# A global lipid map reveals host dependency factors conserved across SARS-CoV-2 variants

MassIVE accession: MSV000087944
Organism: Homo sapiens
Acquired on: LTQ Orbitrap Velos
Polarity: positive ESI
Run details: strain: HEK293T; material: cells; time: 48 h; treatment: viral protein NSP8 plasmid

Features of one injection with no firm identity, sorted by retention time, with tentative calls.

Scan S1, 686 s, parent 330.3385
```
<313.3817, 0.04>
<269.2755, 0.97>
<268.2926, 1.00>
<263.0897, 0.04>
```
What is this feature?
Tentative composition C20H44NO2+. This scan alone may not settle the call. Much of the strong signal is not assigned to this ion.

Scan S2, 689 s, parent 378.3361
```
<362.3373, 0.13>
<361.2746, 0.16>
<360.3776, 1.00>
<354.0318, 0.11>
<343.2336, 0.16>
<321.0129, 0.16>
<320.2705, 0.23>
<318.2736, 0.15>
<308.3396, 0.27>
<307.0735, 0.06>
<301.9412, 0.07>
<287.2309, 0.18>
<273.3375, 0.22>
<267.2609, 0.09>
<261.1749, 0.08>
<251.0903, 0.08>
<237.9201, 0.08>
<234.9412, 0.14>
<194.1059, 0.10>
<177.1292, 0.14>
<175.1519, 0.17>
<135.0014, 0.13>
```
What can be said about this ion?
Composition C22H45NNaO2+; not identified further. This ion alone may not settle the call. Much of the strong signal is not assigned to this ion.

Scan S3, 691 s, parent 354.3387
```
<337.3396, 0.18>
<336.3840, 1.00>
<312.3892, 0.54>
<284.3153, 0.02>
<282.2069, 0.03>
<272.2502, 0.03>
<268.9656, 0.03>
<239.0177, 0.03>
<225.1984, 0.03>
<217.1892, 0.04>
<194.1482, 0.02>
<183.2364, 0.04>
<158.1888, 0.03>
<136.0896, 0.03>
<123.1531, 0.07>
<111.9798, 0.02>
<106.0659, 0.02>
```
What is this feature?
Tentative composition C22H44NO2+. Much of the strong signal is not assigned to this ion.

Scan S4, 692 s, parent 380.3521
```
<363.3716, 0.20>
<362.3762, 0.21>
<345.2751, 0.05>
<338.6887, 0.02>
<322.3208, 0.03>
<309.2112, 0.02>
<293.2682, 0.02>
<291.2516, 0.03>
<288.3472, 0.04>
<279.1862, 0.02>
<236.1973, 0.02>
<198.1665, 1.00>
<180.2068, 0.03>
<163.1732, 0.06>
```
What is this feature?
Tentative composition C22H47NNaO2+. This ion alone may not settle the call. Much of the strong signal is not assigned to this ion.

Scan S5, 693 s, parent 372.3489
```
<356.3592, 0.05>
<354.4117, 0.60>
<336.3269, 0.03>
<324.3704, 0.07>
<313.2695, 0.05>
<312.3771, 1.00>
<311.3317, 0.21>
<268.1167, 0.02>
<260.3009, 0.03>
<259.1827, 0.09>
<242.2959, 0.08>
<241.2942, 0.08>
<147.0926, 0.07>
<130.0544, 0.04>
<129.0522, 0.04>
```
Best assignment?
Tentative composition C22H46NO3+. Much of the strong signal is not assigned to this ion.

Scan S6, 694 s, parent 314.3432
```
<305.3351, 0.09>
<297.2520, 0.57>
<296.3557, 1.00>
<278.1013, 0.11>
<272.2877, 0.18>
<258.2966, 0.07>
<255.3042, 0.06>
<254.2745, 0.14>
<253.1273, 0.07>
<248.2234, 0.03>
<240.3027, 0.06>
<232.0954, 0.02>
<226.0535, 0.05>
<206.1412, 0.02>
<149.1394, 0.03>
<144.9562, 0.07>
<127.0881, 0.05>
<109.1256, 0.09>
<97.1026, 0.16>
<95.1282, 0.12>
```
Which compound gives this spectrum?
Tentative composition C20H44NO+. This scan alone may not settle the call. Much of the strong signal is not assigned to this ion.

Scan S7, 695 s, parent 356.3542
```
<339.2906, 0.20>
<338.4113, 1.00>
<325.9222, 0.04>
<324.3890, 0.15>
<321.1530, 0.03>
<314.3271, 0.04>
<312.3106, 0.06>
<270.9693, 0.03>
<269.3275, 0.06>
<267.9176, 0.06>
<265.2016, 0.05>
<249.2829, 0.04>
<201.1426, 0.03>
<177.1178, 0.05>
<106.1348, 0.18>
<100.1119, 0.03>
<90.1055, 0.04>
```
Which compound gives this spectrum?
Tentative composition C22H46NO2+. Much of the strong signal is not assigned to this ion.

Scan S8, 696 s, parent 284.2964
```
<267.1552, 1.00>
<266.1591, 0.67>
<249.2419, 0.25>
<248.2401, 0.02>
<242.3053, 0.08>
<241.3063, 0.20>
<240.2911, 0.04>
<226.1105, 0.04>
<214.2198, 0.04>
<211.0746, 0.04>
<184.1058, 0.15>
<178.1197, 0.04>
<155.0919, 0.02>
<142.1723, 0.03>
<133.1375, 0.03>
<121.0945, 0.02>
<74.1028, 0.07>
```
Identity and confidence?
Tentative composition C18H38NO+. This scan alone may not settle the call. Much of the strong signal is not assigned to this ion.
